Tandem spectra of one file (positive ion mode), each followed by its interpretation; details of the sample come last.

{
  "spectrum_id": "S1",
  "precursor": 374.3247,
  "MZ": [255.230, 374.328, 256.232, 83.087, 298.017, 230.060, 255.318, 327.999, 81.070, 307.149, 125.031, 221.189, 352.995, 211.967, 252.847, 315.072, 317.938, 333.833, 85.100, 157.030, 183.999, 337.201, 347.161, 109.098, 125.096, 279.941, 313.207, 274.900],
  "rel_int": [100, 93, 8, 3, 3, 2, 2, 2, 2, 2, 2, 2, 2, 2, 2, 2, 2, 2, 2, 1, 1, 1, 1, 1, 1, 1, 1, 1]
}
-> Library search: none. Formula candidates: C21H44NO4+, score 0.31. Observed at 268 s.

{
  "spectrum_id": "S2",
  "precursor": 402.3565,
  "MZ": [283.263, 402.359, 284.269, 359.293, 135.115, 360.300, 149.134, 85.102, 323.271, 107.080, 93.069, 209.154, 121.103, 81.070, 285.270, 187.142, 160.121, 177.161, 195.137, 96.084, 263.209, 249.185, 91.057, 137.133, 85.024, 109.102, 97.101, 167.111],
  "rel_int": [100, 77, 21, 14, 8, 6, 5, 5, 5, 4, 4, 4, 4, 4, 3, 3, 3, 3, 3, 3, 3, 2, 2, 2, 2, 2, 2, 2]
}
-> Tentatively 2-hexadecanoyloxyethyl-bis(2-hydroxyethyl)-methylazanium, CCCCCCCCCCCCCCCC(=O)OCC[N+](C)(CCO)CCO or a related isomer (C23H48NO4, [M]+). This scan alone may not settle the call. Estimated probability 0.64. Observed at 313 s.
Peak assignments: 93.069 C7H9+; 135.115 C10H15+; 283.263 C18H35O2+; 402.359 precursor
Ranked candidates: 2-hexadecanoyloxyethyl-bis(2-hydroxyethyl)-methylazanium, CCCCCCCCCCCCCCCC(=O)OCC[N+](C)(CCO)CCO as [M]+ (0.64); 2-[2-[2-(methylamino)ethoxy]ethoxy]ethyl hexadecanoate, CCCCCCCCCCCCCCCC(=O)OCCOCCOCCNC as [M+H]+ (0.03); other (0.33)

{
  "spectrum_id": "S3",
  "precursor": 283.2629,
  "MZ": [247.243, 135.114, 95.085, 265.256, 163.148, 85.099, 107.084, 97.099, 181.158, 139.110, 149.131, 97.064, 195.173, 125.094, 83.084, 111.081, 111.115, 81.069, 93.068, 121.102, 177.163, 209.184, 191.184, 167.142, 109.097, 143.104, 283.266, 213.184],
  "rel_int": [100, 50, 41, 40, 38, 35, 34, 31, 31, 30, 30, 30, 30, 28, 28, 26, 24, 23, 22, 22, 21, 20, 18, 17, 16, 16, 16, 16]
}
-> Ion formula C18H35O2+; adduct and structure open. Observed at 327 s.

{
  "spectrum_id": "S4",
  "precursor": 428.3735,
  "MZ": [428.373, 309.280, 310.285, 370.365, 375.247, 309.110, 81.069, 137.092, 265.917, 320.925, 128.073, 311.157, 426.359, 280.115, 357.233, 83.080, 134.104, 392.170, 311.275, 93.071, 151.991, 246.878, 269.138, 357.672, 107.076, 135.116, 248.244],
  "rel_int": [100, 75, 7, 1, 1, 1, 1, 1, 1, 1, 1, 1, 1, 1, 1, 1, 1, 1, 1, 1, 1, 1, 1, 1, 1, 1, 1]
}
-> Ion formula C25H50NO4+; adduct and structure open. This scan alone may not settle the call. Estimated probability 0.93. Observed at 331 s.
Peak assignments: 309.280 C20H37O2+; 428.373 precursor

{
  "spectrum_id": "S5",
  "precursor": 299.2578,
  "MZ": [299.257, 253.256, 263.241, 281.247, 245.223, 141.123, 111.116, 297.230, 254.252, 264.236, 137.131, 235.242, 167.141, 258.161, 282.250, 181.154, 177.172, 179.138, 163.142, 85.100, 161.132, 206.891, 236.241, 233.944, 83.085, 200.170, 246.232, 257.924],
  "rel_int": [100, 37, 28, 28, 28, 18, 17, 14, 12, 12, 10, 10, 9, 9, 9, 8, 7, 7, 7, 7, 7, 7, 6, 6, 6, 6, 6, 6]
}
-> Ion formula C18H35O3+; adduct and structure open. Observed at 341 s.

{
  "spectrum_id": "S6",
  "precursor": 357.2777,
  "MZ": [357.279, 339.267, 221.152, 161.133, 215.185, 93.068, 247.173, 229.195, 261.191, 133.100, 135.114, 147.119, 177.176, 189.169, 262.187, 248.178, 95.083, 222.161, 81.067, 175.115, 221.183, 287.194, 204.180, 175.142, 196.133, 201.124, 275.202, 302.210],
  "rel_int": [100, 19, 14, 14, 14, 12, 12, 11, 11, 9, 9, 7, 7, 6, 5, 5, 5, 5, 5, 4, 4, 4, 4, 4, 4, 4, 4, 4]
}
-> Ion formula C24H37O2+; adduct and structure open. Observed at 346 s.

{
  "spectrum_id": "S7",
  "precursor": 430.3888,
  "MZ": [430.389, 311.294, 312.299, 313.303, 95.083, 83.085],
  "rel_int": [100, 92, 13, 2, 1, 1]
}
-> Tentatively bis(2-hydroxyethyl)-methyl-(2-octadecanoyloxyethyl)azanium, CCCCCCCCCCCCCCCCCC(=O)OCC[N+](C)(CCO)CCO or a related isomer (C25H52NO4, [M]+). Estimated probability 0.62. Observed at 357 s.
Peak assignments: 311.294 C20H39O2+; 430.389 precursor
Ranked candidates: bis(2-hydroxyethyl)-methyl-(2-octadecanoyloxyethyl)azanium, CCCCCCCCCCCCCCCCCC(=O)OCC[N+](C)(CCO)CCO as [M]+ (0.62); 2-(2-prop-2-enoxyethoxy)ethyl octadecanoate, C=CCOCCOCCOC(=O)CCCCCCCCCCCCCCCCC as [M+NH4]+ (0.04); 2-[2-[2-(methylamino)ethoxy]ethoxy]ethyl octadecanoate, CCCCCCCCCCCCCCCCCC(=O)OCCOCCOCCNC as [M+H]+ (0.03); other (0.31)

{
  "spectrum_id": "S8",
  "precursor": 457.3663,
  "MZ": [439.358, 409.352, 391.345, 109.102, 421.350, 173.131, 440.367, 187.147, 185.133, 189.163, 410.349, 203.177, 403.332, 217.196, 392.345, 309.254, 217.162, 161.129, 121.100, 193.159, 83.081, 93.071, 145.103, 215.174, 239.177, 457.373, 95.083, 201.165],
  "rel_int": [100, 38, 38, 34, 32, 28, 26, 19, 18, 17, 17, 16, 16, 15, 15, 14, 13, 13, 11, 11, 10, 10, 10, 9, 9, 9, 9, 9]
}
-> Best ion formula, uncertain: C30H49O3+. This scan alone may not settle the call. Estimated probability 0.88. Observed at 374 s.
Peak assignments: 109.102 C8H13+; 121.100 C9H13+; 173.131 C13H17+; 185.133 C14H17+; 187.147 C14H19+; 189.163 C14H21+; 193.159 C13H21O+; 239.177 C18H23+; 392.345 C29H44+•; 439.358 C30H47O2+ (H2O lost)

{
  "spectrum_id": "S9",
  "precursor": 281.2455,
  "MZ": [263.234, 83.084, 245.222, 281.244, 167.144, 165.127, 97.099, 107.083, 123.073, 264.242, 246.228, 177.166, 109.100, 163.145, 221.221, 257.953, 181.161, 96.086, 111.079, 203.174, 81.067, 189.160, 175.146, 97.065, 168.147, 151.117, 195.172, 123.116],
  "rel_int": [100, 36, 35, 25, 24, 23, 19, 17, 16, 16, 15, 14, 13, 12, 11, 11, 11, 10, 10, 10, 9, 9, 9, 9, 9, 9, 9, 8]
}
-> Best ion formula, uncertain: C18H33O2+. Observed at 389 s.

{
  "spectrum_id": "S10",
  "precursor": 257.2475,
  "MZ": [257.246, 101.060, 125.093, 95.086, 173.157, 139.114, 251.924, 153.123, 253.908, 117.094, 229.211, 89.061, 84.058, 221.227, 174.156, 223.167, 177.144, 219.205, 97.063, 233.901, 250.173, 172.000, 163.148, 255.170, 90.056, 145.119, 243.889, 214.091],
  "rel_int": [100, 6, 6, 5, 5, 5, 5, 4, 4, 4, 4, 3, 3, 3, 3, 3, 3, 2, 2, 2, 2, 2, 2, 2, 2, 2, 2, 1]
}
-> Ion C16H33O2+, likely [M+H]+ of C16H32O2; structure open. Observed at 411 s.

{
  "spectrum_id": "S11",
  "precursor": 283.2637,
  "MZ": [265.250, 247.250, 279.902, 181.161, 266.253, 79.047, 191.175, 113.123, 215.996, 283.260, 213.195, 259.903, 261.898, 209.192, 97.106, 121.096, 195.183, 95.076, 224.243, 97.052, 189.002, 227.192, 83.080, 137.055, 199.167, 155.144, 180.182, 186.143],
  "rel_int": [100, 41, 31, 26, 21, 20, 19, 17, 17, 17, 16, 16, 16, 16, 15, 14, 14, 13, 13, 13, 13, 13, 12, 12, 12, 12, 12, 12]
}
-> Best ion formula, uncertain: C18H35O2+. Some main peaks are unassigned, so the spectrum may be mixed. Observed at 420 s.

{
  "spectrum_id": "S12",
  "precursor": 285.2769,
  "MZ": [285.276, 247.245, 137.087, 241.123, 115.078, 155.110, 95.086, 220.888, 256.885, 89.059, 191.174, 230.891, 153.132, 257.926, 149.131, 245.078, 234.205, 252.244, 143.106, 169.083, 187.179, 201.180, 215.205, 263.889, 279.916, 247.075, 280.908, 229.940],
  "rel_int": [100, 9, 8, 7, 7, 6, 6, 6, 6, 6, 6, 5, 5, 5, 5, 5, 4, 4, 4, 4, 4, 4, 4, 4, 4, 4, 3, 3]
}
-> Best ion formula, uncertain: C18H37O2+. This scan alone may not settle the call. Observed at 456 s.

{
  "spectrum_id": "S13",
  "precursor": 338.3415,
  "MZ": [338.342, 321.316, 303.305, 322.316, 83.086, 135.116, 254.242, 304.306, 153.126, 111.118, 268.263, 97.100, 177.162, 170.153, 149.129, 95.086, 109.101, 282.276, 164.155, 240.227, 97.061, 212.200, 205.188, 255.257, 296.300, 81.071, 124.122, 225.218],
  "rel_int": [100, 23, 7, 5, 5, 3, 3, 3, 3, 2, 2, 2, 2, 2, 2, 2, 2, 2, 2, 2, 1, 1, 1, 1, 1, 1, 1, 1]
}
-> Tentatively the lipid FA 22:1 amide (C22H43NO, [M+H]+). Estimated probability 0.55. Observed at 472 s.
Peak assignments: 83.086 C6H11+; 109.101 C8H13+; 135.116 C10H15+; 153.126 C10H17O+; 170.153 C10H20NO+; 177.162 C13H21+; 212.200 C13H26NO+; 268.263 C17H34NO+ (C5H10 lost); 303.305 C22H39+ (H2O + NH3 lost); 321.316 C22H41O+ (NH3 lost); 338.342 precursor

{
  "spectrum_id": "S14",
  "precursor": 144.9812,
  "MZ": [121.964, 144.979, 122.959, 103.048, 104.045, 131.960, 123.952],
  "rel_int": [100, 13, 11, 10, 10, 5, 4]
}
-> Best ion formula, uncertain: C2H7ClO3P+. This scan alone may not settle the call. Some main peaks are unassigned, so the spectrum may be mixed. Observed at 491 s.

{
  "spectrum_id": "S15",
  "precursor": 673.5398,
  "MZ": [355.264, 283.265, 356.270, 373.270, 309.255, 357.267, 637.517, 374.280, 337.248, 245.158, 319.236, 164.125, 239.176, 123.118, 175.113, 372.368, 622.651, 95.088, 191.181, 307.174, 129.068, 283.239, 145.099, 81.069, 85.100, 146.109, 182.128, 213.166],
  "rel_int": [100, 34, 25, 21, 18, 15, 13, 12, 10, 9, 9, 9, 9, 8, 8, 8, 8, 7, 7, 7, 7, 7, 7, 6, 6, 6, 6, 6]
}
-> Likely CCCCCCCCC=CCCCCCCCC(=O)OC1CCC2(C)C(C1)CC(O)C1C2CC(O)C2(C)C(C(C)CCC(=O)O)CCC12 or a close isomer (C42H72O6, [M+H]+). Estimated probability 0.76. Observed at 495 s.
Peak assignments: 81.069 C6H9+; 85.100 C6H13+; 283.239 C21H31+; 309.255 C23H33+; 355.264 C24H35O2+; 356.270 C24H36O2+•; 373.270 C24H37O3+; 374.280 C24H38O3+•; 637.517 C42H69O4+ (2 H2O lost)
Ranked candidates for C42H72O6 [M+H]+: CCCCCCCCC=CCCCCCCCC(=O)OC1CCC2(C)C(C1)CC(O)C1C2CC(O)C2(C)C(C(C)CCC(=O)O)CCC12 (0.15); other (0.85)

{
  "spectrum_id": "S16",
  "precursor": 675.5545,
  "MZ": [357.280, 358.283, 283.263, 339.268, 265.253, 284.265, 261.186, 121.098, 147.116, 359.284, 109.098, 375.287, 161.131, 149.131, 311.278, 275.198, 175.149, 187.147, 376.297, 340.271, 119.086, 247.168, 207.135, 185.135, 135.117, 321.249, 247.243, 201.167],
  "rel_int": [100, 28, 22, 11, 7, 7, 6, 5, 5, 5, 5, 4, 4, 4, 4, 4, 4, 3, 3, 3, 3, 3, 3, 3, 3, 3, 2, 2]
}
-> Best ion formula, uncertain: C42H75O6+. This scan alone may not settle the call. Estimated probability 0.83. Observed at 510 s.
Peak assignments: 147.116 C11H15+; 149.131 C11H17+; 283.263 C18H35O2+; 339.268 C24H35O+; 357.280 C24H37O2+; 375.287 C24H39O3+

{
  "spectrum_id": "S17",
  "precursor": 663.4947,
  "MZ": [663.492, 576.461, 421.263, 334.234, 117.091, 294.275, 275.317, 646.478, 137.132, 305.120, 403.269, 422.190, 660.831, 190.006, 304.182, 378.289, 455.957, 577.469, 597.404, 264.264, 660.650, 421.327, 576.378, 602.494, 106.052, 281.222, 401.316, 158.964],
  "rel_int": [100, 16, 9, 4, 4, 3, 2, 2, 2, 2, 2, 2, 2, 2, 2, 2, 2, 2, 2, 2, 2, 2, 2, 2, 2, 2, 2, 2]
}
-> Tentatively Topostin D (D640), CCCCCCCCCCCCCC(CC(=O)NCC(=O)NC(CO)C(=O)O)OC(=O)CCCCCCCCCCCC(C)C or a related isomer (C36H68N2O7, [M+Na]+). This scan alone may not settle the call. Estimated probability 0.52. Observed at 530 s.
Peak assignments: 117.091 C6H13O2+; 137.132 C10H17+; 264.264 C16H35NNa+; 294.275 C17H37NNaO+; 304.182 C22H24O+•; 334.234 C18H33NNaO3+; 403.269 C21H39O7+; 421.263 C21H38N2NaO5+; 663.492 precursor
Ranked candidates for C36H68N2O7 [M+Na]+: CC(C)CCCCCCCCCCCC(=O)OC(CCCCCCCCCCC(C)C)CC(=O)NCC(=O)NC(CO)C(=O)O (0.27); Topostin D (D640), CCCCCCCCCCCCCC(CC(=O)NCC(=O)NC(CO)C(=O)O)OC(=O)CCCCCCCCCCCC(C)C (0.09); NAGlySer 15:0/16:0, CCCCCCCCCCCCCCC(=O)OC(CCCCCCCC)CCCCCCC(=O)NCC(=O)NC(CO)C(=O)O (0.03); other (0.61)

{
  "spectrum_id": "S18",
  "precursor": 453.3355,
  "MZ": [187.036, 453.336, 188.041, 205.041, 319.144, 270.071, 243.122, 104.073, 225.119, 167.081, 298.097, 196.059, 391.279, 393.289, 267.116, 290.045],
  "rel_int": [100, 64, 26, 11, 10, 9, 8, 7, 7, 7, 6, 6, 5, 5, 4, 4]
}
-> Best ion formula, uncertain: C30H45O3+. This scan alone may not settle the call. Some main peaks are unassigned, so the spectrum may be mixed. Observed at 531 s.

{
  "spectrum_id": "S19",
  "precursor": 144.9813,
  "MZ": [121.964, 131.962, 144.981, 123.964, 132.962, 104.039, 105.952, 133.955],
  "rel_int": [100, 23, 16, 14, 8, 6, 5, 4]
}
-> Likely inorganic or metal-containing ion. Estimated probability 0.80. Observed at 535 s.

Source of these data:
Sample origin: Homo sapiens
Mass spectrometer: maXis
Method: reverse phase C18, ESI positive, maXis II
Clinical group: liver cirrhosis
Extract: methanol-water (1:1)
Material: feces
Dataset: twin study
